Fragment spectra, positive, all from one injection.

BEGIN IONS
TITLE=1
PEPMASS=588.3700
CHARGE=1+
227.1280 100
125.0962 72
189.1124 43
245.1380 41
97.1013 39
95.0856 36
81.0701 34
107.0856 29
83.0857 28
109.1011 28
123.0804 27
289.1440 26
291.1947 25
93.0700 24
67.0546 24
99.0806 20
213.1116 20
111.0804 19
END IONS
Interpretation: Ion formula probably C30H54NO10+. This scan alone may not settle the call. RT = 3.8 min

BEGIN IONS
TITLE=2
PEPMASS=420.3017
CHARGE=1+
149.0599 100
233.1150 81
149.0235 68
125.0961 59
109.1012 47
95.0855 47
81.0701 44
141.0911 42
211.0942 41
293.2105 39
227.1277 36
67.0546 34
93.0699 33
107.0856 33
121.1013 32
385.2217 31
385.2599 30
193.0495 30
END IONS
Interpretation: Low-mass fragments fit 121.1013 C9H13+, 109.1012 C8H13+, 107.0856 C8H11+, 95.0855 C7H11+, 93.0699 C7H9+, 81.0701 C6H9+, 67.0546 C5H7+. No confident formula. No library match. RT = 3.3 min

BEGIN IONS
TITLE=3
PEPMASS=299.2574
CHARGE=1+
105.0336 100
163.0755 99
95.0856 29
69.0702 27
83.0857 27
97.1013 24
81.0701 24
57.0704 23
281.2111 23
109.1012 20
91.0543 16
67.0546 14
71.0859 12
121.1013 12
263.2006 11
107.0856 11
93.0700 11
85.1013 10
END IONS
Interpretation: Composition C18H35O3+; not identified further. RT = 3.8 min

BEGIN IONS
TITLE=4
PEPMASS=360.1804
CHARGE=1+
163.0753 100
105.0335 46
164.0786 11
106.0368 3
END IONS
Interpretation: Fragment formulas: 163.0753 C10H11O2+, 105.0335 C7H5O+. [M+NH4]+ of C20H22O5; best candidate, uncertain: Di(propylene glycol) dibenzoate, CC(COCC(C)OC(=O)c1ccccc1)OC(=O)c1ccccc1. RT = 4.3 min.
Ranked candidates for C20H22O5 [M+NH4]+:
  Di(propylene glycol) dibenzoate, CC(COCC(C)OC(=O)c1ccccc1)OC(=O)c1ccccc1 0.63
  2-(2-benzoyloxypropoxy)propyl benzoate, CC(COC(=O)c1ccccc1)OCC(C)OC(=O)c1ccccc1 0.14
  2-(1-benzoyloxypropan-2-yloxy)propyl benzoate, CC(COC(=O)c1ccccc1)OC(C)COC(=O)c1ccccc1 0.06
  3-(3-benzoyloxypropoxy)propyl benzoate, O=C(OCCCOCCCOC(=O)c1ccccc1)c1ccccc1 0.04
  none of these 0.13

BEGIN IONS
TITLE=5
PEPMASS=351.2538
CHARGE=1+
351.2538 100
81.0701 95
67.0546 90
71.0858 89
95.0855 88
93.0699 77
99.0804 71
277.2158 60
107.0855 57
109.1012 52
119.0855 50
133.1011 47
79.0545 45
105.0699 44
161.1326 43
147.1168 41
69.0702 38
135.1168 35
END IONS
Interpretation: Assigned ions: 81.0701 C6H9+, 71.0858 C5H11+, 67.0546 C5H7+. A weak lead: MG 18:3;O, C21H36O5, [M+H-H2O]+. RT = 3.5 min

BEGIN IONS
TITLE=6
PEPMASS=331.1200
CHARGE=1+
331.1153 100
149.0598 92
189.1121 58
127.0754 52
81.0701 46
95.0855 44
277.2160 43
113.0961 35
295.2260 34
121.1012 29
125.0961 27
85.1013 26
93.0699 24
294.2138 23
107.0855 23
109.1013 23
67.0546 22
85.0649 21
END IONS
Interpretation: Ion formula probably C18H19O6+. This scan alone may not settle the call. RT = 3.1 min

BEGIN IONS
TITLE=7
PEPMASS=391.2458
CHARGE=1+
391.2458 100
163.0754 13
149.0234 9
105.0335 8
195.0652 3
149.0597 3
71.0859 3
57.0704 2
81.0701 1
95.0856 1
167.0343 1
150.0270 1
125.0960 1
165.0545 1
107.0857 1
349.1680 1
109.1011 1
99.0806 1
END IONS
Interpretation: Ion C21H36NaO5+, likely [M+Na]+ of C21H36O5; structure open. This scan alone may not settle the call. RT = 4.0 min

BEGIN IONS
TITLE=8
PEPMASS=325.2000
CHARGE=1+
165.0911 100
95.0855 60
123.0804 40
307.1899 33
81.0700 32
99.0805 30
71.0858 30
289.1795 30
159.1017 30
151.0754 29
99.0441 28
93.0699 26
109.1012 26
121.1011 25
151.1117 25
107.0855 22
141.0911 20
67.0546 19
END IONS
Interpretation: Precursor loses H2O to 307.1899, 2 H2O to 289.1795. Composition C18H29O5+; not identified further. This scan alone may not settle the call. RT = 3.6 min

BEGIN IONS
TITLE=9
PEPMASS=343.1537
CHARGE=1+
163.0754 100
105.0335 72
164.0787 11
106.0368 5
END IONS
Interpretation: [M+H]+ of C20H22O5; best candidate, uncertain: Di(propylene glycol) dibenzoate, CC(COCC(C)OC(=O)c1ccccc1)OC(=O)c1ccccc1. RT = 4.2 min.
Ranked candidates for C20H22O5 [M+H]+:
  Di(propylene glycol) dibenzoate, CC(COCC(C)OC(=O)c1ccccc1)OC(=O)c1ccccc1 0.61
  2-(2-benzoyloxypropoxy)propyl benzoate, CC(COC(=O)c1ccccc1)OCC(C)OC(=O)c1ccccc1 0.11
  3-(3-benzoyloxypropoxy)propyl benzoate, O=C(OCCCOCCCOC(=O)c1ccccc1)c1ccccc1 0.10
  2-(1-benzoyloxypropan-2-yloxy)propyl benzoate, CC(COC(=O)c1ccccc1)OC(C)COC(=O)c1ccccc1 0.09
  none of these 0.09

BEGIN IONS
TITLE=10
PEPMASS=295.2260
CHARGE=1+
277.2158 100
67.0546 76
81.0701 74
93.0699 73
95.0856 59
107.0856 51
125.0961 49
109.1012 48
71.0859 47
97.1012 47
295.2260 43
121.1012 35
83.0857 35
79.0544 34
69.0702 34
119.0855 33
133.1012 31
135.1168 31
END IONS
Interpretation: Precursor loses H2O to 277.2158. Assigned ions: 277.2158 C18H29O2+, 107.0856 C8H11+, 95.0856 C7H11+, 93.0699 C7H9+, 81.0701 C6H9+, 67.0546 C5H7+. A weak lead: FA 18:3;O, C18H30O3, [M+H]+. RT = 3.8 min

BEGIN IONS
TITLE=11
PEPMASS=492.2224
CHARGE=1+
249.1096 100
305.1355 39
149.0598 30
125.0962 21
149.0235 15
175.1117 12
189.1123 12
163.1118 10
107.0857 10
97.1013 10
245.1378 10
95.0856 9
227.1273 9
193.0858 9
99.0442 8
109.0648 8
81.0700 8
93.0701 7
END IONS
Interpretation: Ion formula probably C25H34NO9+. This scan alone may not settle the call. RT = 3.3 min

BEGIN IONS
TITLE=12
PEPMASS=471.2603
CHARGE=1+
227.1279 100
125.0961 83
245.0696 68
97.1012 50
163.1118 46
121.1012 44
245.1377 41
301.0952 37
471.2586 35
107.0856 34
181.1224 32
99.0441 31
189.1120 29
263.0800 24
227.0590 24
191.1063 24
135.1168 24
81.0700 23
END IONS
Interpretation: Ion formula probably C24H39O9+. RT = 3.1 min

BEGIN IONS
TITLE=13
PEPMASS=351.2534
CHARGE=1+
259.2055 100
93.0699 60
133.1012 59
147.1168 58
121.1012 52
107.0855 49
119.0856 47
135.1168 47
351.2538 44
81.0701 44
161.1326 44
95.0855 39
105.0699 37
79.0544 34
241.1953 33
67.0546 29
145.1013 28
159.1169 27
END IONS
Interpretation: Ion C21H35O4+, likely [M+H]+ of C21H34O4; structure open. RT = 3.7 min

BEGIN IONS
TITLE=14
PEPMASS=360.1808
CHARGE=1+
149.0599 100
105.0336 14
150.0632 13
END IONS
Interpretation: Main product ions: 149.0599 C9H9O2+, 105.0336 C7H5O+. Ion formula probably C20H26NO5+. RT = 3.9 min

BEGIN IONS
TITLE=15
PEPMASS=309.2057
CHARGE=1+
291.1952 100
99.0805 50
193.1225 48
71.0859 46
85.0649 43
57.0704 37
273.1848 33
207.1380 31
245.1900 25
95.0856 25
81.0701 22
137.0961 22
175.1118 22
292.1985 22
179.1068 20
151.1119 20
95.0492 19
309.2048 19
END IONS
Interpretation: Precursor loses H2O to 291.1952, 2 H2O to 273.1848, CH2O2 + H2O to 245.1900. A weak lead: FA 18:4;O2, C18H28O4, [M+H]+. RT = 3.8 min

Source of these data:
Sample origin: Homo sapiens
Mass spectrometer: Q Exactive
Study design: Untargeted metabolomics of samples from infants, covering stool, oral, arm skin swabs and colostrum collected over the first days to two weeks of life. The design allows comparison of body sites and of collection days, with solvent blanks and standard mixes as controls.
Extract: ethanol-water (9:1)
Time: day 1
Material: arm skin swab
Method: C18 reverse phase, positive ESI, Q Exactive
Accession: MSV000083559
